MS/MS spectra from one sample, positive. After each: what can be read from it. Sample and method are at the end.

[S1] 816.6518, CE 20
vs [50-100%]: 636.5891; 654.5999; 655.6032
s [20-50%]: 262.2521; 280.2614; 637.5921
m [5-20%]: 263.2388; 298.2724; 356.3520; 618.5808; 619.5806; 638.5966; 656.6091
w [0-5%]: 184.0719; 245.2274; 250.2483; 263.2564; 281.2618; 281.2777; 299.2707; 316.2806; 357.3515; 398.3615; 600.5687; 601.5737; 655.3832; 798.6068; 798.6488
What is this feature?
Tentatively the lipid HexCer 40:1;O4 (C46H89NO10, [M+H]+). Elutes at 5.0 min.
Assigned peaks: m/z 655.6032 C44H79O3+; m/z 654.5999 C40H80NO5+; m/z 636.5891 C40H78NO4+; m/z 619.5806 C44H75O+; m/z 618.5808 C40H76NO3+; m/z 356.3520 C22H46NO2+; m/z 298.2724 C18H36NO2+; m/z 262.2521 C18H32N+

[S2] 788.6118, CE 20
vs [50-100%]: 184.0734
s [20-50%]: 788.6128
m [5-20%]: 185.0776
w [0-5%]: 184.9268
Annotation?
Likely formula C44H86NO8P ([M+H]+, ion C44H87NO8P+). Likely class: Glycerophospholipids. Elutes at 5.0 min.
Assigned peaks: m/z 788.6128 precursor; m/z 184.0734 C5H15NO4P+

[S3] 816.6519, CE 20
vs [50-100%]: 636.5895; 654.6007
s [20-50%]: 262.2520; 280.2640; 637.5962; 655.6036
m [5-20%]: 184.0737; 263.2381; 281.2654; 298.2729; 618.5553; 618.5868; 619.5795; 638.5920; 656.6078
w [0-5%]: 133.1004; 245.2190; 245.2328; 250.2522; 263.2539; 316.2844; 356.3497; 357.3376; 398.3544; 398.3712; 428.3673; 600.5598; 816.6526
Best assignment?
Tentatively the lipid HexCer 40:1;O4 (C46H89NO10, [M+H]+). Elutes at 5.0 min.
Assigned peaks: m/z 816.6526 precursor; m/z 654.6007 C40H80NO5+; m/z 636.5895 C40H78NO4+; m/z 619.5795 C44H75O+; m/z 298.2729 C18H36NO2+; m/z 280.2640 C18H34NO+; m/z 263.2381 C18H31O+; m/z 262.2520 C18H32N+

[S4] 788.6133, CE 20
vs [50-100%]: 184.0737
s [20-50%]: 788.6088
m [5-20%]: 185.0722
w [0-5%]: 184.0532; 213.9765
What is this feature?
Likely formula C44H86NO8P ([M+H]+, ion C44H87NO8P+). Likely class: Glycerophospholipids. Elutes at 5.0 min.
Assigned peaks: m/z 788.6088 precursor; m/z 184.0737 C5H15NO4P+

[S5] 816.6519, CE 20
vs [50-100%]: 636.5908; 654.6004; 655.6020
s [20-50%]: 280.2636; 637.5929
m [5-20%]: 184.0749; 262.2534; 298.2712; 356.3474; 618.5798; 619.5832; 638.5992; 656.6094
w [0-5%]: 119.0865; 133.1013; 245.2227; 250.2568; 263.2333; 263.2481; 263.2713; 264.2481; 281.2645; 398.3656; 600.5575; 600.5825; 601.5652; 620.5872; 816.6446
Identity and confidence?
Tentatively the lipid HexCer 40:1;O4 (C46H89NO10, [M+H]+). Elutes at 5.0 min.
Assigned peaks: m/z 656.6094 C44H80O3+•; m/z 655.6020 C44H79O3+; m/z 654.6004 C40H80NO5+; m/z 636.5908 C40H78NO4+; m/z 618.5798 C40H76NO3+; m/z 280.2636 C18H34NO+; m/z 262.2534 C18H32N+; m/z 184.0749 C12H10NO+

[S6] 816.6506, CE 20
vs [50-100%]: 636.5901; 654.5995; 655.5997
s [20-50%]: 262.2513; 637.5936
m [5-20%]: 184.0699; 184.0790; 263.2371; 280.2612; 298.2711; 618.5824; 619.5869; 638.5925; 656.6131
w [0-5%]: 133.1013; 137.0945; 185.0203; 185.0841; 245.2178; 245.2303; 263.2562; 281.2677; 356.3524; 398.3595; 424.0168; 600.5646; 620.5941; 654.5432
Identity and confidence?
Tentatively the lipid HexCer 40:1;O4 (C46H89NO10, [M+H]+). Elutes at 5.0 min.
Assigned peaks: m/z 656.6131 C44H80O3+•; m/z 655.5997 C44H79O3+; m/z 654.5995 C40H80NO5+; m/z 636.5901 C40H78NO4+; m/z 618.5824 C40H76NO3+; m/z 356.3524 C22H46NO2+; m/z 263.2371 C18H31O+

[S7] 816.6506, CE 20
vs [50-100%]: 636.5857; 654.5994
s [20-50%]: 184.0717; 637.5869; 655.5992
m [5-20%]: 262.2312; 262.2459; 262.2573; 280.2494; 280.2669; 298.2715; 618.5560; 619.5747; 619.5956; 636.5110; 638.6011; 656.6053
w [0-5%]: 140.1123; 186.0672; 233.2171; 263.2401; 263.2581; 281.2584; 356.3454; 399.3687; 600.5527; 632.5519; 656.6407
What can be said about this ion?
Likely the lipid HexCer 40:1;O4 (C46H89NO10, [M+H]+). This scan alone may not settle the call. Elutes at 5.0 min.
Assigned peaks: m/z 655.5992 C44H79O3+; m/z 654.5994 C40H80NO5+; m/z 636.5857 C44H76O2+•; m/z 618.5560 C40H74O4+•; m/z 600.5527 C36H74NO5+

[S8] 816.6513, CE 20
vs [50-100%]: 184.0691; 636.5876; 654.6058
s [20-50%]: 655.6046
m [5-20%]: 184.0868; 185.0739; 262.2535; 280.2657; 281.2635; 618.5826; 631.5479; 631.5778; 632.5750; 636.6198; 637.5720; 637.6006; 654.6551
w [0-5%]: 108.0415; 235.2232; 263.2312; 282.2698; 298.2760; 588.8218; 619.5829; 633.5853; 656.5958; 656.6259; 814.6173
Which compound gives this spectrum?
Tentative composition C46H90NO10+. This scan alone may not settle the call. Elutes at 5.1 min.
Assigned peaks: m/z 656.5958 C43H78NO3+; m/z 655.6046 C44H79O3+; m/z 654.6058 C40H80NO5+; m/z 636.6198 C45H80O+•; m/z 636.5876 C44H76O2+•; m/z 631.5479 C37H75O7+; m/z 618.5826 C40H76NO3+; m/z 262.2535 C18H32N+

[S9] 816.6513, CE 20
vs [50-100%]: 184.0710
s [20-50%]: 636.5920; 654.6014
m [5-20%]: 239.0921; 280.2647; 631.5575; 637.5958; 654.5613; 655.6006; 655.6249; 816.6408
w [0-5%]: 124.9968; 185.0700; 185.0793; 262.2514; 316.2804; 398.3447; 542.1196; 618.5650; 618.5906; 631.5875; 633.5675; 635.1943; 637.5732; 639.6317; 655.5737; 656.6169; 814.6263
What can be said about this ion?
Precursor loses C6H10O5 to 654.6014, C6H12O6 to 636.5920. Elutes at 5.1 min.

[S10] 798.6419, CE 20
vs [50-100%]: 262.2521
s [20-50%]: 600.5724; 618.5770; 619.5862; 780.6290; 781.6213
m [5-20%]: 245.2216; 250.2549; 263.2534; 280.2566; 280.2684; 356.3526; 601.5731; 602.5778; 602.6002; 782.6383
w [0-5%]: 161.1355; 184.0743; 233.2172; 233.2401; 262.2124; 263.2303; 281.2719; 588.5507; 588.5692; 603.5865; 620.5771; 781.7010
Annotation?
Tentatively the lipid HexCer 40:2;O3 (C46H87NO9, [M+H]+). Elutes at 5.1 min.
Assigned peaks: m/z 781.6213 C46H85O9+ loss of NH3; m/z 618.5770 C44H74O+•; m/z 600.5724 C40H74NO2+; m/z 588.5692 C39H74NO2+; m/z 356.3526 C22H46NO2+; m/z 262.2521 C18H32N+

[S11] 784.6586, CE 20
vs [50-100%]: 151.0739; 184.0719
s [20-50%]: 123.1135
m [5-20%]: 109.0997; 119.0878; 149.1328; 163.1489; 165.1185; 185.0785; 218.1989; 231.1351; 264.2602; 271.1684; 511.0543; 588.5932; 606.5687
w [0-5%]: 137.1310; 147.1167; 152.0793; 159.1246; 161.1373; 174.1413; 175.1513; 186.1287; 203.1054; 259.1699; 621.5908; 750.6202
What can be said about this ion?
Low-mass fragments fit 163.1489 C12H19+, 149.1328 C11H17+. Elutes at 5.1 min.

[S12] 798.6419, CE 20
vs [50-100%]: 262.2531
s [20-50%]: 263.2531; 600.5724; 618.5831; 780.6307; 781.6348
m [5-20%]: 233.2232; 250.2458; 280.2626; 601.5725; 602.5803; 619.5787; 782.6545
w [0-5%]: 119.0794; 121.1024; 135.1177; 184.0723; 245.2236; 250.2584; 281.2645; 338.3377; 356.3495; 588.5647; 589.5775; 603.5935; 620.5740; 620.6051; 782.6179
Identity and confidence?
Tentatively the lipid HexCer 40:2;O3 (C46H87NO9, [M+H]+). Elutes at 5.1 min.
Assigned peaks: m/z 782.6179 C45H84NO9+ loss of CH4; m/z 780.6307 C46H86NO8+ loss of H2O; m/z 619.5787 C44H75O+; m/z 618.5831 C40H76NO3+; m/z 602.5803 C44H74+•; m/z 601.5725 C44H73+; m/z 600.5724 C40H74NO2+; m/z 280.2626 C18H34NO+; m/z 262.2531 C18H32N+

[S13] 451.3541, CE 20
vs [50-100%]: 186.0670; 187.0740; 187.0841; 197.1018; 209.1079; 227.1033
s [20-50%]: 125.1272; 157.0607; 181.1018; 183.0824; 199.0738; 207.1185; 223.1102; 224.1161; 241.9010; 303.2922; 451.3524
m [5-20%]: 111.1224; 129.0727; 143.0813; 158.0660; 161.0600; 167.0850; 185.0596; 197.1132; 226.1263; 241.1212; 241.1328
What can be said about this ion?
Low-mass fragments fit 157.0607 C6H9N2O3+, 143.0813 C6H11N2O2+. Elutes at 5.1 min.

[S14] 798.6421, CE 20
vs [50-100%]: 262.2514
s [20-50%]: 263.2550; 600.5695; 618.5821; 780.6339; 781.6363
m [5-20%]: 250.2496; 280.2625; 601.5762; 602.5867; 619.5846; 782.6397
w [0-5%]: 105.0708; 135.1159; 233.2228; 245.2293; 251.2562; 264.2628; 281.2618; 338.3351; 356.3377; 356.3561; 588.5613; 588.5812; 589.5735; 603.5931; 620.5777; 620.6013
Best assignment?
Tentatively the lipid HexCer 40:2;O3 (C46H87NO9, [M+H]+). Elutes at 5.1 min.
Assigned peaks: m/z 780.6339 C46H86NO8+ loss of H2O; m/z 618.5821 C40H76NO3+; m/z 602.5867 C40H76NO2+; m/z 601.5762 C37H77O5+; m/z 600.5695 C40H74NO2+; m/z 280.2625 C18H34NO+; m/z 262.2514 C18H32N+

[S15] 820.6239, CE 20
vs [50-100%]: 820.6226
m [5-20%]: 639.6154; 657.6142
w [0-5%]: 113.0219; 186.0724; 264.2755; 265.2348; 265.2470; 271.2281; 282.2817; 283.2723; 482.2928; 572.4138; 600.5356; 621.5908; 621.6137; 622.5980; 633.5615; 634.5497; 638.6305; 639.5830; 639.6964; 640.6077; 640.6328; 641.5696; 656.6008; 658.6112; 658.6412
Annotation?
Tentatively the lipid HexCer 40:2;O3 (C46H87NO9, [M+Na]+). Another ion of the same compound would help confirm this. Elutes at 5.1 min.
Assigned peaks: m/z 820.6226 precursor; m/z 656.6008 C43H78NO3+; m/z 641.5696 C39H77O6+; m/z 640.6328 C42H83NNaO+; m/z 633.5615 C44H73O2+; m/z 621.5908 C42H78NaO+; m/z 271.2281 C16H31O3+; m/z 113.0219 C3H6NaO3+

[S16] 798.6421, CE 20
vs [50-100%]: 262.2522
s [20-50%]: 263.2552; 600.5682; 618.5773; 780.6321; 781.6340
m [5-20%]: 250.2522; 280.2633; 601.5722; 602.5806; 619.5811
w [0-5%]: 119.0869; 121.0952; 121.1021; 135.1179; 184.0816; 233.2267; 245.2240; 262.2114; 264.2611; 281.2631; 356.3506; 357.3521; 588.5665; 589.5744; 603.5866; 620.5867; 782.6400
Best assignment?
Tentatively the lipid HexCer 40:2;O3 (C46H87NO9, [M+H]+). Elutes at 5.1 min.
Assigned peaks: m/z 780.6321 C46H86NO8+ loss of H2O; m/z 618.5773 C44H74O+•; m/z 602.5806 C44H74+•; m/z 280.2633 C18H34NO+; m/z 262.2522 C18H32N+; m/z 250.2522 C17H32N+

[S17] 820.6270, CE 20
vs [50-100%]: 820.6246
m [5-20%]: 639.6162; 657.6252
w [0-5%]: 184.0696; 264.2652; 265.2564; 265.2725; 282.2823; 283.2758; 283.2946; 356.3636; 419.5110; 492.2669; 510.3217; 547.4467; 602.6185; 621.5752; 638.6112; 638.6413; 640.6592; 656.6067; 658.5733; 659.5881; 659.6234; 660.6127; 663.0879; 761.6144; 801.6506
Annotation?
Tentatively the lipid HexCer 40:2;O3 (C46H87NO9, [M+Na]+). Another ion of the same compound would help confirm this. Elutes at 5.2 min.
Assigned peaks: m/z 820.6246 precursor; m/z 660.6127 C39H82NO6+; m/z 658.5733 C40H77NNaO4+; m/z 638.6413 C41H84NO3+; m/z 638.6112 C40H80NO4+; m/z 264.2652 C16H35NNa+

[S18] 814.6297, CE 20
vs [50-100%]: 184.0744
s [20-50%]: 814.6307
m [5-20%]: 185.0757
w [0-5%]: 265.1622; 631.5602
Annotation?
Likely formula C46H88NO8P ([M+H]+, ion C46H89NO8P+). Likely class: Glycerophospholipids. Elutes at 5.2 min.
Assigned peaks: m/z 814.6307 precursor; m/z 184.0744 C5H15NO4P+

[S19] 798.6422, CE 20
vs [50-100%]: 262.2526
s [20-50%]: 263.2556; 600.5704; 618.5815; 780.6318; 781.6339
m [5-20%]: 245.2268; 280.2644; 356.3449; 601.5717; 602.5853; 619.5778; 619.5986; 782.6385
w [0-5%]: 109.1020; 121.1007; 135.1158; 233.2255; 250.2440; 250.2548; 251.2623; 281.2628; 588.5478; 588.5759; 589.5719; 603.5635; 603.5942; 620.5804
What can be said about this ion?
Tentatively the lipid HexCer 40:2;O3 (C46H87NO9, [M+H]+). Elutes at 5.2 min.
Assigned peaks: m/z 780.6318 C46H86NO8+ loss of H2O; m/z 619.5986 C41H79O3+; m/z 619.5778 C44H75O+; m/z 618.5815 C40H76NO3+; m/z 602.5853 C40H76NO2+; m/z 600.5704 C40H74NO2+; m/z 280.2644 C18H34NO+; m/z 262.2526 C18H32N+; m/z 245.2268 C18H29+

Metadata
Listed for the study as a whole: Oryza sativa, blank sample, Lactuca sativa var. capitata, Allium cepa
Acquired on: Waters Xevo G2 Q-Tof
Sample: organism: Zea mays subsp. Mays; cultivar: Superior corn; tissue: leaf, stem; growth med: soil (promix and vermiculite)
Data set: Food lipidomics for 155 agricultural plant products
